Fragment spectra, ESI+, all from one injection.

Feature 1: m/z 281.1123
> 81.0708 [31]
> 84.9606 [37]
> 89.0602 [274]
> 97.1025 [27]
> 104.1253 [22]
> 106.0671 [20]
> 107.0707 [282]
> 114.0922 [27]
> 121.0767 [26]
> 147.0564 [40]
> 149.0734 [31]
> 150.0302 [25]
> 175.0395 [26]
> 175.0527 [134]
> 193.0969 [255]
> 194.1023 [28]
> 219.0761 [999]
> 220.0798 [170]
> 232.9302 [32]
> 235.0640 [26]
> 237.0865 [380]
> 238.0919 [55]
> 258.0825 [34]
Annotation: Small ions: 107.0707 C4H11O3+, 89.0602 C4H9O2+. Possible markers: 89.0602 (polyethylene glycol unit). No confident formula. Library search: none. RT = 279 s

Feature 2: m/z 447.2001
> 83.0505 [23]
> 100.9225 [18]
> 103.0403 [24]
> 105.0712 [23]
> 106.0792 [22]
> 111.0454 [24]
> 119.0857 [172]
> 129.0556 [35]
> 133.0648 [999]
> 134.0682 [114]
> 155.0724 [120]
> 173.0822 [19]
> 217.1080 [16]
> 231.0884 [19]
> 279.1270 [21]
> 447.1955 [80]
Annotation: Ion formula probably C24H31O8+. This scan alone may not settle the call. RT = 268 s.
Structure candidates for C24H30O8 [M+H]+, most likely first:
  COc1ccc(C2OC3COC(c4ccc(C)c(C)c4)OC3C(C(O)CO)O2)cc1OC (9%)
  COc1ccc(C2OCC3OC(c4ccc(C)c(C)c4)OC(C(O)CO)C3O2)cc1OC (7%)
  none of these (84%)
Peaks:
  119.0857: C9H11+
  133.0648: C9H9O+

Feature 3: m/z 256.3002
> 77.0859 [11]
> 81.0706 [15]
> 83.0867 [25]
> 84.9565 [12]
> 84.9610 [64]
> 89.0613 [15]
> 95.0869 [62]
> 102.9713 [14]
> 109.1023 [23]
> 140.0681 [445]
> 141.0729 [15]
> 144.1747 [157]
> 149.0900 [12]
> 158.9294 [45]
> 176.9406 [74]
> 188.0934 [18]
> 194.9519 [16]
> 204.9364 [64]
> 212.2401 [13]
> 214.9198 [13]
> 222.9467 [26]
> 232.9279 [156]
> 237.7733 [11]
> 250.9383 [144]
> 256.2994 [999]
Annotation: Small ions: 144.1747 C9H22N+. No confident formula. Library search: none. RT = 282 s

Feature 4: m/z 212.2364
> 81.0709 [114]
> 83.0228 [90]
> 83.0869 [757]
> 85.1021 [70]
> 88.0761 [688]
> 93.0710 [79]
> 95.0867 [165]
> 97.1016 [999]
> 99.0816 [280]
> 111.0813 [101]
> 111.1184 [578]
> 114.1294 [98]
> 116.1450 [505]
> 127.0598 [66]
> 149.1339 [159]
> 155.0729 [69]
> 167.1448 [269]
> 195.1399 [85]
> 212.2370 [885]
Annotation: Small ions: 97.1016 C7H13+, 85.1021 C6H13+. No confident formula. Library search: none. RT = 275 s

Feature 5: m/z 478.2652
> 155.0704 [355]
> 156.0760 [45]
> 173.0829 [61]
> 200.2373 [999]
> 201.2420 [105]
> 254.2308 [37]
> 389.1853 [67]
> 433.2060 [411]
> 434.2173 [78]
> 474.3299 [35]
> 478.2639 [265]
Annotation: The ion is C22H40NO10+. This scan alone may not settle the call. RT = 273 s.
Peaks:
  173.0829: C8H13O4+
  200.2373: C13H30N+
  433.2060: C20H33O10+ loss of C2H7N
  478.2639: precursor

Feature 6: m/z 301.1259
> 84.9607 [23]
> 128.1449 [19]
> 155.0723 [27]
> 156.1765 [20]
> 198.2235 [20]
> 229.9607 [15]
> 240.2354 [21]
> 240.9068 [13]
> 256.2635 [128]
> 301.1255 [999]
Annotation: Small ions: 128.1449 C8H18N+. No confident formula. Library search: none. RT = 286 s

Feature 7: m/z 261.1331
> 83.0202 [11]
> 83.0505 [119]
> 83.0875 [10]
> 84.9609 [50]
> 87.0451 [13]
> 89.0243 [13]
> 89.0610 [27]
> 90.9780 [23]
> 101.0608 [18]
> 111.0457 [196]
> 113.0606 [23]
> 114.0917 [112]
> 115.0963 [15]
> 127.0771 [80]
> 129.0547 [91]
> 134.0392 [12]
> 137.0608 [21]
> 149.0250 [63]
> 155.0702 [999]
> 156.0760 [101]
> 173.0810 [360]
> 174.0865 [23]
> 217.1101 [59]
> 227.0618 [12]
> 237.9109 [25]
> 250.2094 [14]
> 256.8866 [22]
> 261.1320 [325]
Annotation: Reads as magnesium adduct ion (MgC12H19N3O2+). RT = 272 s

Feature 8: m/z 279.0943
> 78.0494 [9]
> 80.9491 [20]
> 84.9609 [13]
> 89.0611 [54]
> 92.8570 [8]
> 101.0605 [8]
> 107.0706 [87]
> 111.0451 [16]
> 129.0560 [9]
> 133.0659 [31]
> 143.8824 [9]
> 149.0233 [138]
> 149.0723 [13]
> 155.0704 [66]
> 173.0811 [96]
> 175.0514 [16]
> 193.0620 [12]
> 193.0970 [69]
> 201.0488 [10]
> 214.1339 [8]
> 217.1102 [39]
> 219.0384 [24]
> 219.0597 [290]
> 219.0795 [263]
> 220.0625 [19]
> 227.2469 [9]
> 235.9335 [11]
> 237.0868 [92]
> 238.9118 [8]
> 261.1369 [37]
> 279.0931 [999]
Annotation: Ion formula probably C18H16OP+. RT = 273 s

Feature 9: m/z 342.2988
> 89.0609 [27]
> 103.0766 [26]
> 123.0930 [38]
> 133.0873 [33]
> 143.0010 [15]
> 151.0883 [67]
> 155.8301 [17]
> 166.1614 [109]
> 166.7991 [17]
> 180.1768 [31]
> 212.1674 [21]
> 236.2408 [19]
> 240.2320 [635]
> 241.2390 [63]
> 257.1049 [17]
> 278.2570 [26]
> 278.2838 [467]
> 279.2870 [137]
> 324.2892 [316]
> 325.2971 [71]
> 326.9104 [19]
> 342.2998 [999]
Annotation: Losses from the precursor: H2O to 324.2892, CH2O2 + H2O to 278.2838. Tentative formulas, best first: C20H40NO3+, score 0.85. The first would be C20H39NO3 as [M+H]+. Assuming C20H40NO3+: peaks explained: 324.2892 C20H38NO2+, 278.2838 C19H36N+, 240.2320 C15H30NO+, 180.1768 C12H22N+, 103.0766 C5H11O2+. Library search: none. RT = 278 s

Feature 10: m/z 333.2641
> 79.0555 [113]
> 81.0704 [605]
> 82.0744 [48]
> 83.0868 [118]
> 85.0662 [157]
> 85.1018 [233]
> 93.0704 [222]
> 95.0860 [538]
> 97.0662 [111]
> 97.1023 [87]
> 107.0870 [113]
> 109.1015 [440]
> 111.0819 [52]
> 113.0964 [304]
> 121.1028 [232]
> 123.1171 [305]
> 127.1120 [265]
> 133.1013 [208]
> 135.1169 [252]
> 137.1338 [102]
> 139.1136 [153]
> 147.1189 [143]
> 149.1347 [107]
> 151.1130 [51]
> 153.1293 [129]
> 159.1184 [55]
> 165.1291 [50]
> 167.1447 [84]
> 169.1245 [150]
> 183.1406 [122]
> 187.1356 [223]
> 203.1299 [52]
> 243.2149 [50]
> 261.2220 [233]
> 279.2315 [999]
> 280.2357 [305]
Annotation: Likely formula C18H36O5 ([M+H]+, ion C18H37O5+). RT = 289 s.
Structure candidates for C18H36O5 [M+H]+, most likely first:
  9,11,12-trihydroxyoctadecanoic acid, CCCCCCC(O)C(O)CC(O)CCCCCCCC(=O)O (9%)
  10,11,12-trihydroxyoctadecanoic acid, CCCCCCC(O)C(O)C(O)CCCCCCCCC(=O)O (6%)
  9,10,12-trihydroxyoctadecanoic acid, CCCCCCC(O)CC(O)C(O)CCCCCCCC(=O)O (5%)
  none of these (80%)
Peaks:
  79.0555: C6H7+
  81.0704: C6H9+
  83.0868: C6H11+
  85.0662: C5H9O+
  85.1018: C6H13+
  93.0704: C7H9+
  95.0860: C7H11+
  97.0662: C6H9O+
  97.1023: C7H13+
  107.0870: C8H11+
  109.1015: C8H13+
  111.0819: C7H11O+
  113.0964: C7H13O+
  121.1028: C9H13+
  123.1171: C9H15+
  127.1120: C8H15O+
  133.1013: C10H13+
  135.1169: C10H15+ loss of C8H22O5
  137.1338: C10H17+ loss of C8H20O5
  139.1136: C9H15O+ loss of C9H22O4
  147.1189: C11H15+ loss of C7H22O5
  151.1130: C10H15O+ loss of C8H22O4
  153.1293: C10H17O+ loss of C8H20O4
  159.1184: C12H15+ loss of C6H22O5
  165.1291: C11H17O+ loss of C7H20O4
  167.1447: C11H19O+ loss of C7H18O4
  169.1245: C10H17O2+ loss of C8H20O3
  203.1299: C10H19O4+ loss of C8H18O
  261.2220: C18H29O+ loss of H8O4
  279.2315: C18H31O2+ loss of 3 H2O

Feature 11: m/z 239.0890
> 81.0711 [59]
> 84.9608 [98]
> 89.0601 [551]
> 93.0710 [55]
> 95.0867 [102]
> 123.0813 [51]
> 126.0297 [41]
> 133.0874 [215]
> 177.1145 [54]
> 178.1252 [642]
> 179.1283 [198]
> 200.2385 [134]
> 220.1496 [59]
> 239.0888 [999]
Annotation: Ion formula probably C10H16NaO5+. This scan alone may not settle the call. RT = 270 s

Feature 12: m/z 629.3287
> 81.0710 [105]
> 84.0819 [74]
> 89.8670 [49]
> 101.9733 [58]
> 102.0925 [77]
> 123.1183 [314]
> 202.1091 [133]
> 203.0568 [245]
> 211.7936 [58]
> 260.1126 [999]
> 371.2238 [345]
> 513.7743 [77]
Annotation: Ion formula probably C30H49N2O12+. RT = 264 s.
Peaks:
  81.0710: C6H9+
  84.0819: C5H10N+
  102.0925: C5H12NO+
  123.1183: C9H15+
  202.1091: C9H16NO4+
  203.0568: C8H11O6+
  260.1126: C11H18NO6+
  371.2238: C23H31O4+

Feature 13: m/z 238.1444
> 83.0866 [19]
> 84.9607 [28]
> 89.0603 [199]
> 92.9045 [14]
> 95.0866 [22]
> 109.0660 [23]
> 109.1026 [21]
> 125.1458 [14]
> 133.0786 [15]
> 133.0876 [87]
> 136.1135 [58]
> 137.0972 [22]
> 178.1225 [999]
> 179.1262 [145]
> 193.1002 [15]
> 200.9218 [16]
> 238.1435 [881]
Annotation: Likely formula C13H19NO3 ([M+H]+, ion C13H20NO3+). RT = 268 s.
Peaks:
  136.1135: C9H14N+ loss of C4H6O3
  178.1225: C11H16NO+ loss of C2H4O2
  238.1435: precursor

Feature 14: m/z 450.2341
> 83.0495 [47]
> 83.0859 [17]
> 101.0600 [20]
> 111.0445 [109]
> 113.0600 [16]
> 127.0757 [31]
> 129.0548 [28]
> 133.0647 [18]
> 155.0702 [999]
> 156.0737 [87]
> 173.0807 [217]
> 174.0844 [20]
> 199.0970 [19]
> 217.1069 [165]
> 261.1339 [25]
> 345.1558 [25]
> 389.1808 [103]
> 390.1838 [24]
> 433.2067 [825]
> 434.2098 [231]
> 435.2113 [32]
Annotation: Likely 1,4,7,14,17,20-hexaoxacyclohexacosane-8,13,21,26-tetrone, O=C1CCCCC(=O)OCCOCCOC(=O)CCCCC(=O)OCCOCCO1 (C20H32O10, [M+NH4]+). RT = 274 s.
Structure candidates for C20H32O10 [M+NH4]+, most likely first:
  1,4,7,14,17,20-hexaoxacyclohexacosane-8,13,21,26-tetrone, O=C1CCCCC(=O)OCCOCCOC(=O)CCCCC(=O)OCCOCCO1 (74%)
  none of these (26%)
Peaks:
  83.0495: C5H7O+
  111.0445: C6H7O2+
  173.0807: C8H13O4+
  217.1069: C10H17O5+
  389.1808: C18H29O9+ loss of C2H7NO
  433.2067: C20H33O10+ loss of NH3

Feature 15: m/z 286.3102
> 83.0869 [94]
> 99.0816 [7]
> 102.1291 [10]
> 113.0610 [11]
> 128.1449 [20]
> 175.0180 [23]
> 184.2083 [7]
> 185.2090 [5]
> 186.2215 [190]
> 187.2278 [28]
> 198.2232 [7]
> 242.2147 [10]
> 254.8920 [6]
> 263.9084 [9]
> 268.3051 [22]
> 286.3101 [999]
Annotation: Ion formula probably C18H40NO+. This scan alone may not settle the call. RT = 277 s.
Peaks:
  83.0869: C6H11+
  102.1291: C6H16N+ loss of C12H24O
  128.1449: C8H18N+ loss of C10H22O
  186.2215: C12H28N+ loss of C6H12O
  286.3101: precursor

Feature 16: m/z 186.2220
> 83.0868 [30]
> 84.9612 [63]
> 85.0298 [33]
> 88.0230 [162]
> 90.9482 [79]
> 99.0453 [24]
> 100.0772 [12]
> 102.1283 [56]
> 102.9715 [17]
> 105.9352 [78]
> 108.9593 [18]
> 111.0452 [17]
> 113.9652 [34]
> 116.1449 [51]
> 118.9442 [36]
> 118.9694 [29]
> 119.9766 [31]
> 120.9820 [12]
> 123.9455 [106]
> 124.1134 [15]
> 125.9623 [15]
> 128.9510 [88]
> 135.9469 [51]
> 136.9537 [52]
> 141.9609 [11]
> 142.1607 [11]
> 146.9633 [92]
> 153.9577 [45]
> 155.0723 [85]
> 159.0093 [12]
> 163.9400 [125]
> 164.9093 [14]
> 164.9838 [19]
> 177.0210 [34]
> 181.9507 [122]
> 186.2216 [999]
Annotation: The ion is C12H28N+. Possibly formed in the source. RT = 267 s

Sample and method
Source: Homo sapiens
Acquired on: Q Exactive
Preparation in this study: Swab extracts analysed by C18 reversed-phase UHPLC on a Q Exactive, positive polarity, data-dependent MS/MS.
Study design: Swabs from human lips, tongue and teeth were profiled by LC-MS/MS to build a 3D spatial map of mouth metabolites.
Method: C18 RP-UHPLC, Q Exactive, positive mode
Material: mouth swab
Title: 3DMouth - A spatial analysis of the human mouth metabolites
Tags: Human, Swab, Mouth, Teeth
